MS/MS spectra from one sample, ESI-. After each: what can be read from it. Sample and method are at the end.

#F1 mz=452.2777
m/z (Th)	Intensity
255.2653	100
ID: Tentative composition C21H43NO7P-. A better scan would help confirm this. Observed at 5040 s. CE 35.

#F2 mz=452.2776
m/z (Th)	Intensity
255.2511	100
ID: Composition C21H43NO7P-; not identified further. A better scan would help confirm this. Observed at 5045 s. CE 35.

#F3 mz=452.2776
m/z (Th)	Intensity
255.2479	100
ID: Composition C21H43NO7P-; not identified further. A better scan would help confirm this. Observed at 5047 s. CE 35.

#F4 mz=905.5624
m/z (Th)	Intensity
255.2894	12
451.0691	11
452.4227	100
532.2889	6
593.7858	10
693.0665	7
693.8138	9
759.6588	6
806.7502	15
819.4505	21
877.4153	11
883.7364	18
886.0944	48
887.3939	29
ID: Tentative composition C42H87N2O14P2-. Another ion of the same compound would help confirm this. Some main peaks are unassigned, so the spectrum may be mixed. Observed at 5048 s. CE 35.

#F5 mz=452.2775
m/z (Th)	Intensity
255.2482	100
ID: Composition C21H43NO7P-; not identified further. A better scan would help confirm this. Observed at 5049 s. CE 35.

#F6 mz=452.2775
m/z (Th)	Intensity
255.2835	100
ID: Tentative composition C21H43NO7P-. A better scan would help confirm this. Observed at 5051 s. CE 35.

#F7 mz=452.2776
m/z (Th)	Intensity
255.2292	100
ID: Tentative composition C21H43NO7P-. Observed at 5054 s. CE 35.

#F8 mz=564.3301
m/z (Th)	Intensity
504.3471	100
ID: Likely formula C26H50NO7P ([M+HCOO]-, ion C27H51NO9P-). Class: Glycerophospholipids. A better scan would help confirm this. (p = 0.76). Observed at 5054 s. CE 35.

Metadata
Listed for the study as a whole: Petroselinum crispum, blank sample
MS platform: LTQ-FT (Thermo Fisher Scientific)
Sample: tissue: shoot; organism: Petroselinum crispum; treatment: cultivation shelf grown
Data set: LC-MS analysis of parsley
